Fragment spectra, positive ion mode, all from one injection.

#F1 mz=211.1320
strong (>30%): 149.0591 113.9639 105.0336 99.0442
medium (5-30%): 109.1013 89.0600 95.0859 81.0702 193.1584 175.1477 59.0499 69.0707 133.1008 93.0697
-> C12H19O3+; most likely C12H18O3 as [M+H]+. No structure assigned. RT 4.4 min.
Assigned peaks: 149.0591 = C9H9O2+ loss of C3H10O; 133.1008 = C10H13+ loss of C2H6O3; 109.1013 = C8H13+; 105.0336 = C7H5O+; 99.0442 = C5H7O2+; 95.0859 = C7H11+; 93.0697 = C7H9+; 81.0702 = C6H9+; 69.0707 = C5H9+; 59.0499 = C3H7O+

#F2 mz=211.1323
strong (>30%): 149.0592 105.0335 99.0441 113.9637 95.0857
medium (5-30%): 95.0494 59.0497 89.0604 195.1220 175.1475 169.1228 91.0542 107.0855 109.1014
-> C12H19O3+; most likely C12H18O3 as [M+H]+. No structure assigned. RT 5.3 min.
Assigned peaks: 169.1228 = C10H17O2+ loss of C2H2O; 149.0592 = C9H9O2+ loss of C3H10O; 109.1014 = C8H13+; 107.0855 = C8H11+; 105.0335 = C7H5O+; 99.0441 = C5H7O2+; 95.0857 = C7H11+; 95.0494 = C6H7O+; 91.0542 = C7H7+; 59.0497 = C3H7O+

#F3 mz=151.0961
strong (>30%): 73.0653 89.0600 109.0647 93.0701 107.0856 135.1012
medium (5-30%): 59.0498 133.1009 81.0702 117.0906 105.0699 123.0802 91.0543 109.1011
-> C6H15O4+; most likely C6H14O4 as [M+H]+. No structure assigned. RT 5.6 min.

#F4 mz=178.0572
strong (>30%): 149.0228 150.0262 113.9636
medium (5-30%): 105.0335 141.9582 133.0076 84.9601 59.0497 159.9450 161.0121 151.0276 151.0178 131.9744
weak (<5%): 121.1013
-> Neutral losses: C2H4 to 150.0262. RT 5.7 min.

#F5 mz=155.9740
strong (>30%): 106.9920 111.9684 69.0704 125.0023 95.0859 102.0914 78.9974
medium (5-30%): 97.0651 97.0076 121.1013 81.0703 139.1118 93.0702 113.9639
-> Neutral losses: C2H2O to 113.9639. RT 6.2 min.

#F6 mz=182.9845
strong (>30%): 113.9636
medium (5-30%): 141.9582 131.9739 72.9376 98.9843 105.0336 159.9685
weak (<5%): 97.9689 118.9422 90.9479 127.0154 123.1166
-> Likely inorganic or metal-containing ion. RT 6.7 min.

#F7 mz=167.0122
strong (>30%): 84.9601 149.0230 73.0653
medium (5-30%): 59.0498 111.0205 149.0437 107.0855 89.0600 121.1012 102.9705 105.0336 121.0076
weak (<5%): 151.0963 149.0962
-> By mass alone: 59.0498 C3H7O+. RT 6.7 min.

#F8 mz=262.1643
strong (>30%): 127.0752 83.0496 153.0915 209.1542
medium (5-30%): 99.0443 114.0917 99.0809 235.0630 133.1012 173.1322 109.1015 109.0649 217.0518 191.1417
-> C12H24NO5+; most likely C12H20O5 as [M+NH4]+. No structure assigned. RT 7.2 min.
Assigned peaks: 153.0915 = C9H13O2+; 133.1012 = C10H13+; 127.0752 = C7H11O2+; 109.1015 = C8H13+; 109.0649 = C7H9O+; 99.0809 = C6H11O+; 99.0443 = C5H7O2+; 83.0496 = C5H7O+

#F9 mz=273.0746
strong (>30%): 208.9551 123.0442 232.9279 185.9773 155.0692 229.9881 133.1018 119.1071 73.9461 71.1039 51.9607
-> Ion formula probably C15H13O5+. A better scan would help confirm this. RT 7.3 min.

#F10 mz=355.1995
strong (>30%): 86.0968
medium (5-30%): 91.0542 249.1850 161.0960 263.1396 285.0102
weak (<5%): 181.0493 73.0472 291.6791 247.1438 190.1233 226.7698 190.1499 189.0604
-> C21H27N2O3+; most likely C21H27N2O3 as [M]+. No structure assigned. A better scan would help confirm this. RT 7.5 min.
Possible structures for C21H27N2O3 [M]+ (probability): C[N+](C)(C)C(Cc1ccccc1)C(=O)NC(Cc1ccccc1)C(=O)O (in silico): 0.16; other: 0.84
Assigned peaks: 263.1396 = C14H19N2O3+ loss of C7H8; 161.0960 = C11H13O+; 91.0542 = C7H7+; 86.0968 = C5H12N+

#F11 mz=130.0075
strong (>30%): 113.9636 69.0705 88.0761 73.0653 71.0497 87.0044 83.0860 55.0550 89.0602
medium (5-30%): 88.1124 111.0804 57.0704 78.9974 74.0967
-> Unassigned. RT 7.6 min.

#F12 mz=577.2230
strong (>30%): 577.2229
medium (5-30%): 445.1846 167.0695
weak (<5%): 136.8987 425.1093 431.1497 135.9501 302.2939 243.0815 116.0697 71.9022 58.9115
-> Ion formula probably C27H38NaO12+. RT 7.6 min.
Possible structures for C27H38O12 [M+Na]+ (probability): Ssioriside, COc1cc(CC(CO)C(COC2OCC(O)C(O)C2O)Cc2cc(OC)c(O)c(OC)c2)cc(OC)c1O: 0.46; other: 0.54
Assigned peaks: 577.2229 = precursor; 431.1497 = C17H28NaO11+; 425.1093 = C19H21O11+; 167.0695 = C9H11O3+

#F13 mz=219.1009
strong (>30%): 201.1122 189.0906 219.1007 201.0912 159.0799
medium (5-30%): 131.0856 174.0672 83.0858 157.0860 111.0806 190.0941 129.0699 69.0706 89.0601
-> Composition C13H15O3+; not identified further. RT 7.7 min.
Assigned peaks: 219.1007 = precursor; 201.0912 = C13H13O2+ loss of H2O; 189.0906 = C12H13O2+ loss of CH2O; 174.0672 = C11H10O2+•; 159.0799 = C11H11O+ loss of C2H4O2; 131.0856 = C10H11+ loss of C3H4O3; 129.0699 = C10H9+ loss of C3H6O3; 111.0806 = C7H11O+; 83.0858 = C6H11+; 69.0706 = C5H9+

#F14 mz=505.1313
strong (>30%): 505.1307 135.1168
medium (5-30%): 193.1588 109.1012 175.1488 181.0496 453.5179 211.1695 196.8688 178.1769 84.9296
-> C22H26NaO12+; most likely C22H26O12 as [M+Na]+. No structure assigned. Another ion of the same compound would help confirm this. RT 7.7 min.
Assigned peaks: 505.1307 = precursor; 193.1588 = C13H21O+; 181.0496 = C9H9O4+; 175.1488 = C13H19+; 135.1168 = C10H15+; 109.1012 = C8H13+

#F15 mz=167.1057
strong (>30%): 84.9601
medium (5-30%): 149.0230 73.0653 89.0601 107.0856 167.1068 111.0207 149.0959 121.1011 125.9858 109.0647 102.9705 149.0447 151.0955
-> C10H15O2+; most likely C10H14O2 as [M+H]+. No structure assigned. Much of the strong signal is not assigned to this ion. RT 7.7 min.

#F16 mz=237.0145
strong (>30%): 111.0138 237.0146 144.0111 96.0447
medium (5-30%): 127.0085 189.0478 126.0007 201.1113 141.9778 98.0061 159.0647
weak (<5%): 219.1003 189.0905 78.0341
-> Ion formula probably C10H9N2OS2+. Class: Pyridines and derivatives. RT 7.8 min.
Possible structures for C10H8N2OS2 [M+H]+ (probability): 1-oxido-2-(pyridin-2-yldisulfanyl)pyridin-1-ium, [O-][n+]1ccccc1SSc1ccccn1: 0.16; 2-pyridin-2-ylsulfinylsulfanylpyridine, [O-][S+](Sc1ccccn1)c1ccccn1: 0.07; other: 0.77
Assigned peaks: 237.0146 = precursor; 189.0478 = C10H9N2S+ loss of OS; 141.9778 = C5H4NS2+ loss of C5H5NO; 127.0085 = C5H5NOS+•; 126.0007 = C5H4NOS+; 111.0138 = C5H5NS+•; 98.0061 = C4H4NS+; 96.0447 = C5H6NO+

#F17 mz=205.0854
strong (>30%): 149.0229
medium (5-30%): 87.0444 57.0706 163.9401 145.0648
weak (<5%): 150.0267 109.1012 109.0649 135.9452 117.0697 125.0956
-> Tentatively Monobutyl phthalate, CCCCOC(=O)c1ccccc1C(=O)O (C12H14O4, [M+H-H2O]+). RT 7.8 min.
Possible structures for C12H14O4 [M+H-H2O]+ (probability): Monobutyl phthalate, CCCCOC(=O)c1ccccc1C(=O)O: 0.65; other: 0.35
Assigned peaks: 149.0229 = C8H5O3+ loss of C4H8; 145.0648 = C10H9O+ loss of C2H4O2; 87.0444 = C4H7O2+; 57.0706 = C4H9+

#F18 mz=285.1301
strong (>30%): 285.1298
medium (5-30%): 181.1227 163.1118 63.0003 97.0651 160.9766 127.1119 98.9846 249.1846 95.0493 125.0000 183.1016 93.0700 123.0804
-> Likely the lipid MG 9:1;O2 (C12H22O6, [M+Na]+). Another ion of the same compound would help confirm this. RT 7.8 min.
Assigned peaks: 285.1298 = precursor; 183.1016 = C10H15O3+; 181.1227 = C11H17O2+; 163.1118 = C11H15O+; 127.1119 = C8H15O+; 123.0804 = C8H11O+; 97.0651 = C6H9O+; 95.0493 = C6H7O+; 93.0700 = C7H9+

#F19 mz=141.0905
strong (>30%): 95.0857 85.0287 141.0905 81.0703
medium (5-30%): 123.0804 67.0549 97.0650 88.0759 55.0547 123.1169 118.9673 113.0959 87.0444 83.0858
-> C8H13O2+; most likely C8H12O2 as [M+H]+. No structure assigned. RT 7.9 min.
Assigned peaks: 141.0905 = precursor; 123.0804 = C8H11O+ loss of H2O; 113.0959 = C7H13O+ loss of CO; 97.0650 = C6H9O+ loss of C2H4O; 95.0857 = C7H11+ loss of CH2O2; 87.0444 = C4H7O2+ loss of C4H6; 85.0287 = C4H5O2+ loss of C4H8; 83.0858 = C6H11+ loss of C2H2O2; 81.0703 = C6H9+ loss of C2H4O2; 67.0549 = C5H7+ loss of C3H6O2; 55.0547 = C4H7+ loss of C4H6O2

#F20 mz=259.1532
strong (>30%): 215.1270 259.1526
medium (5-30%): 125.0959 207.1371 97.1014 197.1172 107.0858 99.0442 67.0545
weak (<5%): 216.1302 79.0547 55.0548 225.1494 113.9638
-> Tentatively 1,4,7-trioxacyclohexadecane-8,16-dione, O=C1CCCCCCCC(=O)OCCOCCO1 (C13H22O5, [M+H]+). RT 7.9 min.
Possible structures (probability): 1,4,7-trioxacyclohexadecane-8,16-dione, O=C1CCCCCCCC(=O)OCCOCCO1 as [M+H]+: 0.52; 9-[2-(2-hydroxyethoxy)ethoxy]-9-oxononanoic acid, O=C(O)CCCCCCCC(=O)OCCOCCO as [M+H-H2O]+: 0.05; bis(2-hydroxyethyl) nonanedioate, O=C(CCCCCCCC(=O)OCCO)OCCO as [M+H-H2O]+: 0.04; other: 0.39
Assigned peaks: 259.1526 = precursor; 215.1270 = C11H19O4+ loss of C2H4O; 197.1172 = C11H17O3+ loss of C2H6O2; 125.0959 = C8H13O+; 107.0858 = C8H11+; 99.0442 = C5H7O2+; 97.1014 = C7H13+; 67.0545 = C5H7+

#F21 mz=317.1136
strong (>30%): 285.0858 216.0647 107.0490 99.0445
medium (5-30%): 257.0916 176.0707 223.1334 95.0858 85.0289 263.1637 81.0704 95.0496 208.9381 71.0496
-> Ion formula probably C16H17N2O5+. The call may need more than this one scan. RT 8.0 min.
Possible structures for C16H16N2O5 [M+H]+ (probability): O=C(O)CCC(NC(=O)C=Cc1c[nH]c2ccccc12)C(=O)O (in silico): 0.07; O=C(O)CCC(NC(=O)C=Cc1cc2ccccc2[nH]1)C(=O)O (in silico): 0.03; other: 0.90
Assigned peaks: 285.0858 = C15H13N2O4+ loss of CH4O; 257.0916 = C14H13N2O3+ loss of C2H4O2; 216.0647 = C12H10NO3+; 176.0707 = C10H10NO2+; 107.0490 = C7H7O+; 99.0445 = C5H7O2+; 95.0858 = C7H11+; 95.0496 = C6H7O+; 85.0289 = C4H5O2+; 81.0704 = C6H9+; 71.0496 = C4H7O+

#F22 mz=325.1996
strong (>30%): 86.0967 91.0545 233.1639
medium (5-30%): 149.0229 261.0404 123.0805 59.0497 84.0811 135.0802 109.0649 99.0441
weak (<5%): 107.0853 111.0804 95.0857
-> By mass alone: 135.0802 C9H11O+, 123.0805 C8H11O+, 109.0649 C7H9O+, 99.0441 C5H7O2+, 91.0545 C7H7+, 86.0967 C5H12N+, 84.0811 C5H10N+, 59.0497 C3H7O+. RT 8.1 min.

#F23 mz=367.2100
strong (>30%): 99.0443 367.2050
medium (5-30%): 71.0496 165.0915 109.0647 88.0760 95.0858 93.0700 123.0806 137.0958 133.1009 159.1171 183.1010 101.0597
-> Ion formula probably C18H32NaO6+. RT 8.2 min.
Assigned peaks: 367.2050 = precursor; 183.1010 = C10H15O3+; 165.0915 = C10H13O2+; 159.1171 = C12H15+; 137.0958 = C9H13O+; 133.1009 = C10H13+; 123.0806 = C8H11O+; 109.0647 = C7H9O+; 101.0597 = C5H9O2+; 99.0443 = C5H7O2+; 95.0858 = C7H11+; 93.0700 = C7H9+; 71.0496 = C4H7O+

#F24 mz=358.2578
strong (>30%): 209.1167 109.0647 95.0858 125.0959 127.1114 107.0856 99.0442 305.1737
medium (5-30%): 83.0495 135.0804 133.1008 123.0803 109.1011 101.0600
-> Ion formula probably C19H36NO5+. RT 8.2 min.
Assigned peaks: 135.0804 = C9H11O+; 133.1008 = C10H13+; 127.1114 = C8H15O+; 125.0959 = C8H13O+; 123.0803 = C8H11O+; 109.1011 = C8H13+; 109.0647 = C7H9O+; 107.0856 = C8H11+; 101.0600 = C5H9O2+; 99.0442 = C5H7O2+; 95.0858 = C7H11+; 83.0495 = C5H7O+

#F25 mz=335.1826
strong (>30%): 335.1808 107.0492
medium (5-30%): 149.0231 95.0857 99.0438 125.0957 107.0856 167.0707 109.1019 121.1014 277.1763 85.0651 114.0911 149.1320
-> By mass alone: 167.0707 C9H11O3+, 149.1320 C11H17+, 121.1014 C9H13+, 109.1019 C8H13+, 107.0856 C8H11+, 107.0492 C7H7O+, 95.0857 C7H11+, 85.0651 C5H9O+. RT 8.3 min.

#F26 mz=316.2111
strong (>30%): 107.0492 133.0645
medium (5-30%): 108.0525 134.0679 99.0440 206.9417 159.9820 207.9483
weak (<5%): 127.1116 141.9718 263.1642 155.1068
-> Ion formula probably C16H30NO5+. RT 8.3 min.
Assigned peaks: 133.0645 = C9H9O+; 107.0492 = C7H7O+; 99.0440 = C5H7O2+

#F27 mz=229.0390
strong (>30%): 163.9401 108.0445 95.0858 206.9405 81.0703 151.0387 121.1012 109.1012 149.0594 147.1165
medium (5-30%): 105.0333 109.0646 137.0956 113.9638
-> By mass alone: 109.0646 C7H9O+, 108.0445 C6H6NO+, 81.0703 C6H9+. RT 8.4 min.

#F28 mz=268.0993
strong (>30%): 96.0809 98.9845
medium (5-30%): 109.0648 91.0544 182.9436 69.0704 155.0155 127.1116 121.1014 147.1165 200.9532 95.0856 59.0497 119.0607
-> C13H18NO3S+; most likely C13H17NO3S as [M+H]+. No structure assigned. Class: Benzene and substituted derivatives. RT 8.4 min.
Assigned peaks: 155.0155 = C7H7O2S+; 147.1165 = C11H15+; 127.1116 = C8H15O+; 121.1014 = C9H13+; 109.0648 = C7H9O+; 96.0809 = C6H10N+; 95.0856 = C7H11+; 91.0544 = C7H7+; 69.0704 = C5H9+; 59.0497 = C3H7O+

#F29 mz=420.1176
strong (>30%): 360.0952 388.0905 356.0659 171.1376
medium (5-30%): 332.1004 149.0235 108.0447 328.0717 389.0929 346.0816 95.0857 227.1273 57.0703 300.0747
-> C22H18N3O6+; most likely C22H17N3O6 as [M+H]+. No structure assigned. RT 8.7 min.
Possible structures for C22H17N3O6 [M+H]+ (probability): COC(=O)C1=C(C(=O)OC)N(c2ccc(-c3nc4ncccc4o3)c(O)c2)C=CC=C1: 0.08; COC(=O)C1=C(C(=O)OC)N(c2ccc(-c3nnc(-c4ccco4)o3)cc2)C=CC=C1: 0.04; other: 0.88
Assigned peaks: 388.0905 = C21H14N3O5+ loss of CH4O; 346.0816 = C19H12N3O4+ loss of C3H6O2; 328.0717 = C19H10N3O3+ loss of C3H8O3; 300.0747 = C15H12N2O5+•; 149.0235 = C8H5O3+; 108.0447 = C6H6NO+; 57.0703 = C4H9+

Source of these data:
Organisms in the study include: Bacteria, Fungi
MS platform: Q Exactive Plus
Preparation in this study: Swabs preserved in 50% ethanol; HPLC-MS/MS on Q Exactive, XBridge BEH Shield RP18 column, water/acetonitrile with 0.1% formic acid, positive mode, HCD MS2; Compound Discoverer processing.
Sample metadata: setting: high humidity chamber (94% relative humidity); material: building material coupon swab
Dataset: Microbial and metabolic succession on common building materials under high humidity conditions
